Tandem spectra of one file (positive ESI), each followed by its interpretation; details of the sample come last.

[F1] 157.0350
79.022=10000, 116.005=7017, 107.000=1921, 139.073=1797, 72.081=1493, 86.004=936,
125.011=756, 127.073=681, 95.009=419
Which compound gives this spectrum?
Tentative composition C4H13O2S2+. The call may need more than this one scan. Some main peaks are unassigned, so the spectrum may be mixed. It comes off at 1.7 min.

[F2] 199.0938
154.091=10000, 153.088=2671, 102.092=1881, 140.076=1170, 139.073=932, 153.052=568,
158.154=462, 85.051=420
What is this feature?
Tentative composition C6H11N6O2+. A better scan would help confirm this. Some main peaks are unassigned, so the spectrum may be mixed. It comes off at 1.8 min.

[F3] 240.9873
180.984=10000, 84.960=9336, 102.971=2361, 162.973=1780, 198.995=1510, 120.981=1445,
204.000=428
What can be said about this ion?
Reads as inorganic or metal-containing ion. It comes off at 1.8 min.

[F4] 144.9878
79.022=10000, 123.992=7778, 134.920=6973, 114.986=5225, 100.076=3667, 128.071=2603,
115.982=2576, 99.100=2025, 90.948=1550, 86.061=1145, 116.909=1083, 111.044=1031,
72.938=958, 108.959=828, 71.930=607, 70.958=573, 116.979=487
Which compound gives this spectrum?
Formula: undetermined. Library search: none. It comes off at 1.9 min.

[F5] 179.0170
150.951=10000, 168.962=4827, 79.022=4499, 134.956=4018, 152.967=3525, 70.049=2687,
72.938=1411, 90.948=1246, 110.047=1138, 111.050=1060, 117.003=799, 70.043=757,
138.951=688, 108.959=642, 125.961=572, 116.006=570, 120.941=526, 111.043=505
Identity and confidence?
Reads as inorganic or metal-containing ion. It comes off at 1.9 min.

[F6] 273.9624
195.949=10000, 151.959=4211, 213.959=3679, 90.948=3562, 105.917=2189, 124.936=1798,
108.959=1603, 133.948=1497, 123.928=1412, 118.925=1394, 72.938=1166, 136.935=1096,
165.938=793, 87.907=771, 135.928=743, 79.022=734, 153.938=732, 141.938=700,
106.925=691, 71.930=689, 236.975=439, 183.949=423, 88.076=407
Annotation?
Reads as inorganic or metal-containing ion. It comes off at 1.9 min.

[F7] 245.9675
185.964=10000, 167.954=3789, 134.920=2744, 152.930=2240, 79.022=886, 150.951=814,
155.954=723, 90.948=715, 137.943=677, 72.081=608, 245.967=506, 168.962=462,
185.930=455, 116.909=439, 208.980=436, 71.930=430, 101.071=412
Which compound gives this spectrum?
Reads as inorganic or metal-containing ion. It comes off at 1.9 min.

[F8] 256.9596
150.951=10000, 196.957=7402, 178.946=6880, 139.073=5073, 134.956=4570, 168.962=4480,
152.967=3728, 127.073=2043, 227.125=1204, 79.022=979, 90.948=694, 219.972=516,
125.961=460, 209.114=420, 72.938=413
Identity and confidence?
Reads as inorganic or metal-containing ion. It comes off at 1.9 min.

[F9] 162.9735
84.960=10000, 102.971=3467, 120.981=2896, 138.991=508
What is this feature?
Reads as calcium adduct ion (CaC3H7O3S+). It comes off at 1.9 min.

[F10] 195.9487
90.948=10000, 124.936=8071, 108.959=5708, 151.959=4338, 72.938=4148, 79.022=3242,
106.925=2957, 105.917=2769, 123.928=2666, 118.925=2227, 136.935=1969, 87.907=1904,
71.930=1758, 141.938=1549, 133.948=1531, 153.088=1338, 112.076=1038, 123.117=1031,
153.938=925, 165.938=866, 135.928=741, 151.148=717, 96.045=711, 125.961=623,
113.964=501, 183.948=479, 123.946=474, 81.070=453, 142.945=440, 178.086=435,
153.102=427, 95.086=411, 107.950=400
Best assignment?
Reads as inorganic or metal-containing ion. It comes off at 1.9 min.

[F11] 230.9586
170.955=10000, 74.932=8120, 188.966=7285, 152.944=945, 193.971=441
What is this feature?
Reads as inorganic or metal-containing ion. It comes off at 2.0 min.

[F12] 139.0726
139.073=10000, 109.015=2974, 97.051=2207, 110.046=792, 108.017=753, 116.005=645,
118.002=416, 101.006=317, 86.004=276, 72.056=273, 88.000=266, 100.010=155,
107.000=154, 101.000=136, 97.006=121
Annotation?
Tentative composition C4H7N6+. May be an in-source fragment. It comes off at 2.0 min.

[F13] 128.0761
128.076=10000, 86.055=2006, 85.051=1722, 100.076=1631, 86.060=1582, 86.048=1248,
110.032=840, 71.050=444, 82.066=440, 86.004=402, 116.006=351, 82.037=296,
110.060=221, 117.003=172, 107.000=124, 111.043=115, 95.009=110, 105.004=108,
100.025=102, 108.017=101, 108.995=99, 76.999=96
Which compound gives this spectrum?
Formula: undetermined. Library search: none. It comes off at 2.0 min.

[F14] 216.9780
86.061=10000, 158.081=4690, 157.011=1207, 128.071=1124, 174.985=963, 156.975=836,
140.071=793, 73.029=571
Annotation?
Formula: undetermined. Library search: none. It comes off at 2.1 min.

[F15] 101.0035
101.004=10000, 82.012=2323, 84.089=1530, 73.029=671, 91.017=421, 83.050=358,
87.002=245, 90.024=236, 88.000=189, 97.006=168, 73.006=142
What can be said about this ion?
Formula: undetermined. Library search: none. It comes off at 2.1 min.

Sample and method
Species named by the depositors: Streptomyces
Mass spectrometer: Q Exactive
Extract: methanol
Dataset: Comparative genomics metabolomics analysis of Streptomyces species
